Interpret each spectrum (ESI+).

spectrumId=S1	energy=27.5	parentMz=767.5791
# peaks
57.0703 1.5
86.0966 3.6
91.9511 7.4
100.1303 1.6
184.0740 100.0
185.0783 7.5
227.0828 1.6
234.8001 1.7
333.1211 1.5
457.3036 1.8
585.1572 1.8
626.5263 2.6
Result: Composition C44H81NO7P+; not identified further. What was isolated is the M+1 isotope of that ion. Confidence 0.97. Retention time: 610 s.

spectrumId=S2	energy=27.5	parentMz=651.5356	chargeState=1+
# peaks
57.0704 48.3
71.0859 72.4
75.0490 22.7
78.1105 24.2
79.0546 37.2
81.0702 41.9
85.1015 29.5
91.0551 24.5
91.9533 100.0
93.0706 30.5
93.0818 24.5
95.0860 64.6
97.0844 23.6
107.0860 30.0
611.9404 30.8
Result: Tentative composition C43H71O4+. This scan alone may not settle the call. Confidence 0.89. Retention time: 605 s.
Fragment ions: m/z 57.0704 C4H9+; m/z 71.0859 C5H11+; m/z 79.0546 C6H7+; m/z 81.0702 C6H9+; m/z 85.1015 C6H13+; m/z 91.0551 C7H7+; m/z 93.0706 C7H9+; m/z 95.0860 C7H11+; m/z 107.0860 C8H11+

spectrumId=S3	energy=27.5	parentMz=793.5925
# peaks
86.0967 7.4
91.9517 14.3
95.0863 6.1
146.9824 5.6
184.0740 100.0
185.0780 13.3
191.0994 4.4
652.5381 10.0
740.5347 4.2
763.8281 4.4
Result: Probably PC O-38:6, C46H82NO7P, as [M+H]+. What was isolated is the M+1 isotope of that ion. Confidence 0.73. Retention time: 608 s.

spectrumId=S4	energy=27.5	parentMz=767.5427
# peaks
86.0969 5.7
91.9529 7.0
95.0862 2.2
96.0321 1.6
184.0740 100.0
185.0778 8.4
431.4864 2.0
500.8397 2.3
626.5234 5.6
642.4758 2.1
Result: Tentative composition C43H77NO8P+. What was isolated is the M+1 isotope of that ion. Confidence 0.90. The spectrum may be mixed. Retention time: 607 s.

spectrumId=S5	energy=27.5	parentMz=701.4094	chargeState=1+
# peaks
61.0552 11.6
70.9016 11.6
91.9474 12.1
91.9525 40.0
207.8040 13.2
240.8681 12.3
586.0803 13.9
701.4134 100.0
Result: Tentative composition C42H63KO4P+. This ion alone may not settle the call. Some main peaks are unassigned, so the spectrum may be mixed. Retention time: 604 s.

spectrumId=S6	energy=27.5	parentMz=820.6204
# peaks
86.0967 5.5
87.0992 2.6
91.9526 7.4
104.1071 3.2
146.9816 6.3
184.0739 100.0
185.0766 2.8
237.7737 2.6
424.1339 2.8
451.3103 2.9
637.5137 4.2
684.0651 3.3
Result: Ion C48H87NO7P+, likely [M+H]+ of C48H86NO7P; structure open. Class: Glycerophospholipids. Confidence 0.83. Retention time: 605 s.
Fragment ions: m/z 86.0967 C5H12N+; m/z 184.0739 C5H15NO4P+

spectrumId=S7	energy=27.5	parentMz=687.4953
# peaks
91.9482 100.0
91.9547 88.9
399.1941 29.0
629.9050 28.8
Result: Tentative composition C43H68NaO5+. This ion alone may not settle the call. The spectrum may be mixed. Retention time: 607 s.

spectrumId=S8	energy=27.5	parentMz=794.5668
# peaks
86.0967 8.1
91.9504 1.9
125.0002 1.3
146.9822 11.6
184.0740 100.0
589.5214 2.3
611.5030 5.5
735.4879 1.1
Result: Ion C45H81NO8P+, likely [M+H]+ of C45H80NO8P; structure open. This scan alone may not settle the call. Confidence 0.92. The spectrum may be mixed. Retention time: 605 s.
Fragment ions: m/z 86.0967 C5H12N+; m/z 184.0740 C5H15NO4P+

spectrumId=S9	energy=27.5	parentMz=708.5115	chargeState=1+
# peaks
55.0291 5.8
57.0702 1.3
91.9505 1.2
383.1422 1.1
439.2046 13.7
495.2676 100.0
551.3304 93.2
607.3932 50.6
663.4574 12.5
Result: Neutral losses: C2H7N to 663.4574. No confident formula. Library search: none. Retention time: 602 s.

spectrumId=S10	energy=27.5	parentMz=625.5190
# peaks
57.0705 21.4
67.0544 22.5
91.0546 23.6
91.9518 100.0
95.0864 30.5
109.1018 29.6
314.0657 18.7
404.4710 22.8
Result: Composition C41H69O4+; not identified further. This scan alone may not settle the call. Some main peaks are unassigned, so the spectrum may be mixed. Retention time: 603 s.

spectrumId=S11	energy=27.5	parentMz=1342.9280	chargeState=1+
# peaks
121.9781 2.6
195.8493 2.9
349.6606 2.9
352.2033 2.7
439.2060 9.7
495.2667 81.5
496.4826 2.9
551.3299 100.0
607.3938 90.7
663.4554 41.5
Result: Composition C84H130NO8P2+; not identified further. This ion alone may not settle the call. Some main peaks are unassigned, so the spectrum may be mixed. Retention time: 607 s.

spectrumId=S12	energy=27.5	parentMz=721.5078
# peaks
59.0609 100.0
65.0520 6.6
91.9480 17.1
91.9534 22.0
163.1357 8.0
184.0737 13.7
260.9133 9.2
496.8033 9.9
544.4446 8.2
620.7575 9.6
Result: Tentative composition C44H70N2O4P+. This ion alone may not settle the call. Confidence 0.57. Retention time: 610 s.
Fragment ions: m/z 59.0609 C2H7N2+; m/z 184.0737 C5H15NO4P+

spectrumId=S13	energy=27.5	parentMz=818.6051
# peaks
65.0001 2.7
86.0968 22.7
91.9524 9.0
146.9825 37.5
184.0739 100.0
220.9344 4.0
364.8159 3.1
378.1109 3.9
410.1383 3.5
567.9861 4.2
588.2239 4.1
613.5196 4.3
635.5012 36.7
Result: Probably PC O-40:7, C48H84NO7P, as [M+H]+. This scan alone may not settle the call. Confidence 0.75. The spectrum may be mixed. Retention time: 605 s.
Fragment ions: m/z 86.0968 C5H12N+; m/z 184.0739 C5H15NO4P+; m/z 613.5196 C40H69O4+

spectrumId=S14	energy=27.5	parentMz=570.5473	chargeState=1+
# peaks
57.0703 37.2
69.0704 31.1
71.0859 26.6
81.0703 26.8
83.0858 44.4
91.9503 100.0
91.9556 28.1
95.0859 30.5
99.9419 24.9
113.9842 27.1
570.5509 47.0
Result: No confident formula. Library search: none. Retention time: 605 s.

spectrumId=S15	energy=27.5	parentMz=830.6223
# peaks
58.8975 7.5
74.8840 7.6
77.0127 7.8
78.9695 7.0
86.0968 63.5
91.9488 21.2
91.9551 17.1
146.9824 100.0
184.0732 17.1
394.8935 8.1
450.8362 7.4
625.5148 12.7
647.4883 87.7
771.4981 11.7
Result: Probably SM 42:5;O2, C47H87N2O6P, as [M+Na]+. What was isolated is the M+1 isotope of that ion. Confidence 0.87. The spectrum may be mixed. Retention time: 603 s.

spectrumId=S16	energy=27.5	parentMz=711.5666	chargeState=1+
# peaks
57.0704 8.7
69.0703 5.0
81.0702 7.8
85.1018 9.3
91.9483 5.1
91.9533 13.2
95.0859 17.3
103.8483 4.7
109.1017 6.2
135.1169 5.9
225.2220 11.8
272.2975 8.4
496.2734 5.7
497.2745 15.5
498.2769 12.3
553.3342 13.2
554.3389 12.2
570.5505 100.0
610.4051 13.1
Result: Neutral losses: C2H8NO4P to 570.5505. No confident formula. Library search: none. Retention time: 605 s.

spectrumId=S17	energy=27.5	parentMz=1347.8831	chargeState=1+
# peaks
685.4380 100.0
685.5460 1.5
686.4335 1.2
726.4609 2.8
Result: Tentative composition C84H126NaO8P2+. This ion alone may not settle the call. Some main peaks are unassigned, so the spectrum may be mixed. Retention time: 607 s.

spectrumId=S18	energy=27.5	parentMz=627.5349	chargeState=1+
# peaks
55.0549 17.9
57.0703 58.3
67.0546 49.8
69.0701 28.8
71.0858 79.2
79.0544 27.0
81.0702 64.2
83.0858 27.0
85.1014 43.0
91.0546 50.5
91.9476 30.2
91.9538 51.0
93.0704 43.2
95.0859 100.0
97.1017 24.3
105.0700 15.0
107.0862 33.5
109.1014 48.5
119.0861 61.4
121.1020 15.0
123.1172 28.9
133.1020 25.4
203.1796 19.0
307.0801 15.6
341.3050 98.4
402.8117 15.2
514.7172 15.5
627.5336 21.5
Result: Tentative composition C41H71O4+. Confidence 0.51. Retention time: 602 s.
Fragment ions: m/z 55.0549 C4H7+; m/z 57.0703 C4H9+; m/z 67.0546 C5H7+; m/z 69.0701 C5H9+; m/z 71.0858 C5H11+; m/z 79.0544 C6H7+; m/z 81.0702 C6H9+; m/z 83.0858 C6H11+; m/z 85.1014 C6H13+; m/z 91.0546 C7H7+; m/z 93.0704 C7H9+; m/z 95.0859 C7H11+; m/z 97.1017 C7H13+; m/z 105.0700 C8H9+; m/z 107.0862 C8H11+; m/z 109.1014 C8H13+; m/z 119.0861 C9H11+; m/z 121.1020 C9H13+; m/z 123.1172 C9H15+; m/z 133.1020 C10H13+; m/z 203.1796 C15H23+; m/z 341.3050 C21H41O3+; m/z 627.5336 C41H71O4+ precursor

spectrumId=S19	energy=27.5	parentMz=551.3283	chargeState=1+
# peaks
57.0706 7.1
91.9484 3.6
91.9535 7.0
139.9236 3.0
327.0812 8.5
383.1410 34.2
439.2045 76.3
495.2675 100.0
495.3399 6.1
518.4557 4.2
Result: [M+H]+ of C34H47O4P; best candidate, uncertain: bis(2,4-ditert-butylphenyl) phenyl phosphate, CC(C)(C)c1ccc(OP(=O)(Oc2ccccc2)Oc2ccc(C(C)(C)C)cc2C(C)(C)C)c(C(C)(C)C)c1. Confidence 0.54. Retention time: 602 s.
Chance of each structure for C34H47O4P [M+H]+: bis(2,4-ditert-butylphenyl) phenyl phosphate, CC(C)(C)c1ccc(OP(=O)(Oc2ccccc2)Oc2ccc(C(C)(C)C)cc2C(C)(C)C)c(C(C)(C)C)c1: 54%; not listed: 46%
Fragment ions: m/z 57.0706 C4H9+; m/z 327.0812 C18H16O4P+; m/z 383.1410 C22H24O4P+; m/z 439.2045 C26H32O4P+; m/z 495.2675 C30H40O4P+

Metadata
MS platform: Thermo Q Exactive Orbitrap
Sample: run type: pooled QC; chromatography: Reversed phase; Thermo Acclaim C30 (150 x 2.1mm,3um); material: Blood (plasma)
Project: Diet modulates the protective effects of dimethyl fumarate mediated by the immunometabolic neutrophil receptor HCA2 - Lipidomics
